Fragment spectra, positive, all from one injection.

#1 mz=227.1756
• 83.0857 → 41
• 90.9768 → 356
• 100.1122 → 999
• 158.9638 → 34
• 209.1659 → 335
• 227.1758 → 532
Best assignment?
Tentatively 1,8-diazacyclotetradecane-2,7-dione, O=C1CCCCC(=O)NCCCCCCN1 (C12H22N2O2, [M+H]+). (p = 0.65). RT = 514 s.
Ranked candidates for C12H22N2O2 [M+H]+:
  1,8-diazacyclotetradecane-2,7-dione, O=C1CCCCC(=O)NCCCCCCN1: 0.65
  not listed: 0.35
Peak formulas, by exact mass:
  m/z 83.0857 C6H11+
  m/z 100.1122 C6H14N+
  m/z 209.1659 C12H21N2O+ (H2O lost)
  m/z 227.1758 C12H23N2O2+ (precursor)

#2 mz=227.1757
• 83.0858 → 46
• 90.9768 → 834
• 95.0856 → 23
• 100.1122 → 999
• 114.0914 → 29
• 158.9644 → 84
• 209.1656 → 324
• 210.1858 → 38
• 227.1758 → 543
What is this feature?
Tentatively 1,8-diazacyclotetradecane-2,7-dione, O=C1CCCCC(=O)NCCCCCCN1 (C12H22N2O2, [M+H]+). This scan alone may not settle the call. (p = 0.59). RT = 606 s.
Ranked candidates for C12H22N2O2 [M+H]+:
  1,8-diazacyclotetradecane-2,7-dione, O=C1CCCCC(=O)NCCCCCCN1: 0.59
  not listed: 0.41
Peak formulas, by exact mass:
  m/z 83.0858 C6H11+
  m/z 100.1122 C6H14N+
  m/z 209.1656 C12H21N2O+ (H2O lost)
  m/z 227.1758 C12H23N2O2+ (precursor)

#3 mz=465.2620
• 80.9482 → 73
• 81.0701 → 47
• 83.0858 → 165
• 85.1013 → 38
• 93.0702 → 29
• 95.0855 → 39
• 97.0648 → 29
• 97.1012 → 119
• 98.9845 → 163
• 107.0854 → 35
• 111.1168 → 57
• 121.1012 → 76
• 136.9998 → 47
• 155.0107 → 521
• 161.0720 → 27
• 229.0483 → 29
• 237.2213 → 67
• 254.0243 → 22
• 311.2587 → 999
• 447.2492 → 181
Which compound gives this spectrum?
Tentatively the lipid LPG 16:1 (C22H43O9P, [M+H-H2O]+). (p = 0.60). RT = 532 s.
Peak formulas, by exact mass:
  m/z 81.0701 C6H9+
  m/z 83.0858 C6H11+
  m/z 97.1012 C7H13+
  m/z 98.9845 H4O4P+
  m/z 111.1168 C8H15+
  m/z 121.1012 C9H13+
  m/z 136.9998 C3H6O4P+
  m/z 155.0107 C3H8O5P+
  m/z 237.2213 C16H29O+
  m/z 311.2587 C19H35O3+

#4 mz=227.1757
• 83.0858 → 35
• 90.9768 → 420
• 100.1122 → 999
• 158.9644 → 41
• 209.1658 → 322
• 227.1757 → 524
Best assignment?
Tentatively 1,8-diazacyclotetradecane-2,7-dione, O=C1CCCCC(=O)NCCCCCCN1 (C12H22N2O2, [M+H]+). (p = 0.65). RT = 546 s.
Ranked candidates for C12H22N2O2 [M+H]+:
  1,8-diazacyclotetradecane-2,7-dione, O=C1CCCCC(=O)NCCCCCCN1: 0.65
  not listed: 0.35
Peak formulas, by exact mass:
  m/z 100.1122 C6H14N+
  m/z 209.1658 C12H21N2O+ (H2O lost)
  m/z 227.1757 C12H23N2O2+ (precursor)

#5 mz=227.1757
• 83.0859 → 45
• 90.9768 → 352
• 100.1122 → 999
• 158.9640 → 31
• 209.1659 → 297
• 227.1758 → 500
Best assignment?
Tentatively 1,8-diazacyclotetradecane-2,7-dione, O=C1CCCCC(=O)NCCCCCCN1 (C12H22N2O2, [M+H]+). (p = 0.65). RT = 526 s.
Ranked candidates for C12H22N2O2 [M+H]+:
  1,8-diazacyclotetradecane-2,7-dione, O=C1CCCCC(=O)NCCCCCCN1: 0.65
  not listed: 0.35
Peak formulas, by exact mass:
  m/z 83.0859 C6H11+
  m/z 100.1122 C6H14N+
  m/z 209.1659 C12H21N2O+ (H2O lost)
  m/z 227.1758 C12H23N2O2+ (precursor)

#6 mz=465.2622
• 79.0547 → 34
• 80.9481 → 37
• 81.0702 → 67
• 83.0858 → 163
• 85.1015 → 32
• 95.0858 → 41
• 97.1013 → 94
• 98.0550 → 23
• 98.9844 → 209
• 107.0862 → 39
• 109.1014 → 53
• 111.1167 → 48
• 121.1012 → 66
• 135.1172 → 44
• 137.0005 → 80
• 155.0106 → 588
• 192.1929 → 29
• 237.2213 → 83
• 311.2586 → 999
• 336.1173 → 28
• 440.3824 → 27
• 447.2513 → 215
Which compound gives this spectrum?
Tentatively the lipid LPG 16:1 (C22H43O9P, [M+H-H2O]+). (p = 0.60). RT = 521 s.
Peak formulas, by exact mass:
  m/z 81.0702 C6H9+
  m/z 83.0858 C6H11+
  m/z 95.0858 C7H11+
  m/z 97.1013 C7H13+
  m/z 98.9844 H4O4P+
  m/z 109.1014 C8H13+
  m/z 111.1167 C8H15+
  m/z 121.1012 C9H13+
  m/z 135.1172 C10H15+
  m/z 137.0005 C3H6O4P+
  m/z 155.0106 C3H8O5P+
  m/z 237.2213 C16H29O+
  m/z 311.2586 C19H35O3+
  m/z 447.2513 C22H40O7P+ (H2O lost)

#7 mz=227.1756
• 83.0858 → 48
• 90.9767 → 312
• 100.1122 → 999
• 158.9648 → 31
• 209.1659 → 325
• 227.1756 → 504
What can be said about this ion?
Tentatively 1,8-diazacyclotetradecane-2,7-dione, O=C1CCCCC(=O)NCCCCCCN1 (C12H22N2O2, [M+H]+). (p = 0.65). RT = 508 s.
Ranked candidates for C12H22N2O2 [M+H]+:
  1,8-diazacyclotetradecane-2,7-dione, O=C1CCCCC(=O)NCCCCCCN1: 0.65
  not listed: 0.35
Peak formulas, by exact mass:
  m/z 83.0858 C6H11+
  m/z 100.1122 C6H14N+
  m/z 209.1659 C12H21N2O+ (H2O lost)
  m/z 227.1756 C12H23N2O2+ (precursor)

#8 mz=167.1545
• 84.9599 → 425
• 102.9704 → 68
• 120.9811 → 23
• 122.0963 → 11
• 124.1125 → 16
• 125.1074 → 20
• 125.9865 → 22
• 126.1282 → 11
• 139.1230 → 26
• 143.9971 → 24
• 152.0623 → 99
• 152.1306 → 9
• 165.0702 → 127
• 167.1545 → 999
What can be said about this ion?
Composition C10H19N2+; not identified further. This scan alone may not settle the call. RT = 524 s

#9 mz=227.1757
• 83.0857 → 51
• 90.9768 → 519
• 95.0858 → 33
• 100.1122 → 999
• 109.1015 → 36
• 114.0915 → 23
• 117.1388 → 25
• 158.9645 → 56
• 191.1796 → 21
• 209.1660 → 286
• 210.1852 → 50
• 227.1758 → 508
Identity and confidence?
Tentatively 1,8-diazacyclotetradecane-2,7-dione, O=C1CCCCC(=O)NCCCCCCN1 (C12H22N2O2, [M+H]+). This scan alone may not settle the call. (p = 0.59). RT = 583 s.
Ranked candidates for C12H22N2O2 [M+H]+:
  1,8-diazacyclotetradecane-2,7-dione, O=C1CCCCC(=O)NCCCCCCN1: 0.59
  not listed: 0.41
Peak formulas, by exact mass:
  m/z 83.0857 C6H11+
  m/z 100.1122 C6H14N+
  m/z 209.1660 C12H21N2O+ (H2O lost)
  m/z 227.1758 C12H23N2O2+ (precursor)

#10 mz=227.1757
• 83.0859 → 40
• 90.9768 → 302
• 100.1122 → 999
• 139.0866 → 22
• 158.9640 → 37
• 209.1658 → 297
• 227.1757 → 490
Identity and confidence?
Tentatively 1,8-diazacyclotetradecane-2,7-dione, O=C1CCCCC(=O)NCCCCCCN1 (C12H22N2O2, [M+H]+). (p = 0.65). RT = 531 s.
Ranked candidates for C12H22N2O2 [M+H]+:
  1,8-diazacyclotetradecane-2,7-dione, O=C1CCCCC(=O)NCCCCCCN1: 0.65
  not listed: 0.35
Peak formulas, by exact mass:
  m/z 100.1122 C6H14N+
  m/z 209.1658 C12H21N2O+ (H2O lost)
  m/z 227.1757 C12H23N2O2+ (precursor)

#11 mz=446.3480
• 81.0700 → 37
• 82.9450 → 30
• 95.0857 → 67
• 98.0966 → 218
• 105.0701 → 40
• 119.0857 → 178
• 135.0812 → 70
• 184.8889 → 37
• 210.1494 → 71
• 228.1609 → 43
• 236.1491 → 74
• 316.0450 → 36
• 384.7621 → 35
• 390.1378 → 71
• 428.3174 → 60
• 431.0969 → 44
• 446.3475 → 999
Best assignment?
Best ion formula, uncertain: C24H48NO6+. (p = 0.68). RT = 576 s.
Peak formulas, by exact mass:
  m/z 81.0700 C6H9+
  m/z 95.0857 C7H11+
  m/z 98.0966 C6H12N+
  m/z 105.0701 C8H9+
  m/z 119.0857 C9H11+
  m/z 135.0812 C9H11O+
  m/z 210.1494 C12H20NO2+
  m/z 236.1491 C10H22NO5+
  m/z 446.3475 C24H48NO6+ (precursor)

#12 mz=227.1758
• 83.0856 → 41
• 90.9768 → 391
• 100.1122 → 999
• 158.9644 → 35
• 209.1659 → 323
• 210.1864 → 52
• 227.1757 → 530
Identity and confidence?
Tentatively 1,8-diazacyclotetradecane-2,7-dione, O=C1CCCCC(=O)NCCCCCCN1 (C12H22N2O2, [M+H]+). (p = 0.65). RT = 540 s.
Ranked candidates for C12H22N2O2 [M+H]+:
  1,8-diazacyclotetradecane-2,7-dione, O=C1CCCCC(=O)NCCCCCCN1: 0.65
  not listed: 0.35
Peak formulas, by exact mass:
  m/z 83.0856 C6H11+
  m/z 100.1122 C6H14N+
  m/z 209.1659 C12H21N2O+ (H2O lost)
  m/z 227.1757 C12H23N2O2+ (precursor)

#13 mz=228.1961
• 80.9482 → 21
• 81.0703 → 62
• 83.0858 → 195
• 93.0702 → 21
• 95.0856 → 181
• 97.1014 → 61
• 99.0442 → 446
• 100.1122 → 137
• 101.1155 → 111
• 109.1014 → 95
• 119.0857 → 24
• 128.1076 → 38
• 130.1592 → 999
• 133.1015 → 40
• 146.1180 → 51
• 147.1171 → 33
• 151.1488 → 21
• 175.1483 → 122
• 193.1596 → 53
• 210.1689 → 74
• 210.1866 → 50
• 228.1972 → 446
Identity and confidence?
Likely formula C13H25NO2 ([M+H]+, ion C13H26NO2+). This scan alone may not settle the call. (p = 0.76). RT = 517 s.
Peak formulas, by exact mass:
  m/z 81.0703 C6H9+
  m/z 83.0858 C6H11+
  m/z 95.0856 C7H11+
  m/z 97.1014 C7H13+
  m/z 99.0442 C5H7O2+
  m/z 100.1122 C6H14N+
  m/z 109.1014 C8H13+
  m/z 130.1592 C8H20N+ (C5H6O2 lost)
  m/z 133.1015 C10H13+ (C3H13NO2 lost)
  m/z 146.1180 C7H16NO2+ (C6H10 lost)
  m/z 175.1483 C13H19+ (2 H2O + NH3 lost)
  m/z 193.1596 C13H21O+ (H2O + NH3 lost)
  m/z 228.1972 C13H26NO2+ (precursor)

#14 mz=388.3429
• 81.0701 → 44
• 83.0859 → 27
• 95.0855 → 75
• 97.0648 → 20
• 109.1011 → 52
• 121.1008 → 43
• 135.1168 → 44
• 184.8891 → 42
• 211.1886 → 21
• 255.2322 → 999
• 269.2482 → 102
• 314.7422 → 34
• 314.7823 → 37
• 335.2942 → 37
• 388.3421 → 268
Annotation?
Best ion formula, uncertain: C22H46NO4+. This scan alone may not settle the call. (p = 0.74). RT = 590 s.
Peak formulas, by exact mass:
  m/z 81.0701 C6H9+
  m/z 95.0855 C7H11+
  m/z 109.1011 C8H13+
  m/z 121.1008 C9H13+
  m/z 135.1168 C10H15+
  m/z 255.2322 C16H31O2+
  m/z 269.2482 C17H33O2+
  m/z 388.3421 C22H46NO4+ (precursor)

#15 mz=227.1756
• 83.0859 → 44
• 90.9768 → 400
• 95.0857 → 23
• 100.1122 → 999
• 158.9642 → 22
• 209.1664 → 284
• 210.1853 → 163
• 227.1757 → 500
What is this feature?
Tentatively 1,8-diazacyclotetradecane-2,7-dione, O=C1CCCCC(=O)NCCCCCCN1 (C12H22N2O2, [M+H]+). (p = 0.64). RT = 554 s.
Ranked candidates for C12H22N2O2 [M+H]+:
  1,8-diazacyclotetradecane-2,7-dione, O=C1CCCCC(=O)NCCCCCCN1: 0.64
  not listed: 0.36
Peak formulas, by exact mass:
  m/z 83.0859 C6H11+
  m/z 100.1122 C6H14N+
  m/z 227.1757 C12H23N2O2+ (precursor)

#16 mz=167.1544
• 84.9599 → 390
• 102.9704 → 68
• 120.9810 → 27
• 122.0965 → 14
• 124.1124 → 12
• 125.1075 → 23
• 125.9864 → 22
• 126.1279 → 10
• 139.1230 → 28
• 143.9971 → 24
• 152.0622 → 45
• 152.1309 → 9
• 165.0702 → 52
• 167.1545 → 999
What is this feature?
Composition C10H19N2+; not identified further. This scan alone may not settle the call. RT = 530 s

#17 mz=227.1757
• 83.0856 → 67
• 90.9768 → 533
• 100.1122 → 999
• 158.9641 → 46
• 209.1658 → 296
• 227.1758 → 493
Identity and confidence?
Tentatively 1,8-diazacyclotetradecane-2,7-dione, O=C1CCCCC(=O)NCCCCCCN1 (C12H22N2O2, [M+H]+). (p = 0.65). RT = 572 s.
Ranked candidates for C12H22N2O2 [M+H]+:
  1,8-diazacyclotetradecane-2,7-dione, O=C1CCCCC(=O)NCCCCCCN1: 0.65
  not listed: 0.35
Peak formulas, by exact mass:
  m/z 83.0856 C6H11+
  m/z 100.1122 C6H14N+
  m/z 209.1658 C12H21N2O+ (H2O lost)
  m/z 227.1758 C12H23N2O2+ (precursor)

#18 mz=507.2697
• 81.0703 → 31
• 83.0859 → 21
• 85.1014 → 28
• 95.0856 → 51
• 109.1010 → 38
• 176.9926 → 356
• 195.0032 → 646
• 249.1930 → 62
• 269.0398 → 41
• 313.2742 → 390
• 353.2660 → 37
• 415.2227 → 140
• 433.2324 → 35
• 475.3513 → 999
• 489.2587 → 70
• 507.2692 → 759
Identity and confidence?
Composition C22H45NaO9P+; not identified further. Class: Glycerophospholipids. (p = 1.00). RT = 585 s.
Peak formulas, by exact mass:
  m/z 95.0856 C7H11+
  m/z 176.9926 C3H7NaO5P+
  m/z 195.0032 C3H9NaO6P+
  m/z 313.2742 C19H37O3+
  m/z 415.2227 C19H37NaO6P+ (C3H8O3 lost)
  m/z 489.2587 C22H43NaO8P+ (H2O lost)
  m/z 507.2692 C22H45NaO9P+ (precursor)

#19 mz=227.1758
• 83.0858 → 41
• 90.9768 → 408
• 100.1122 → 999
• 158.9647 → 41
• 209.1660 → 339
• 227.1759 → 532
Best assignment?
Tentatively 1,8-diazacyclotetradecane-2,7-dione, O=C1CCCCC(=O)NCCCCCCN1 (C12H22N2O2, [M+H]+). (p = 0.65). RT = 519 s.
Ranked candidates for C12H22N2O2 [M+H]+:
  1,8-diazacyclotetradecane-2,7-dione, O=C1CCCCC(=O)NCCCCCCN1: 0.65
  not listed: 0.35
Peak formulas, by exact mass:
  m/z 83.0858 C6H11+
  m/z 100.1122 C6H14N+
  m/z 209.1660 C12H21N2O+ (H2O lost)
  m/z 227.1759 C12H23N2O2+ (precursor)

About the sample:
Source given for the study: Ocean Environmental Samples
Acquired on: Q Exactive
Run details: method: Q Exactive
Study: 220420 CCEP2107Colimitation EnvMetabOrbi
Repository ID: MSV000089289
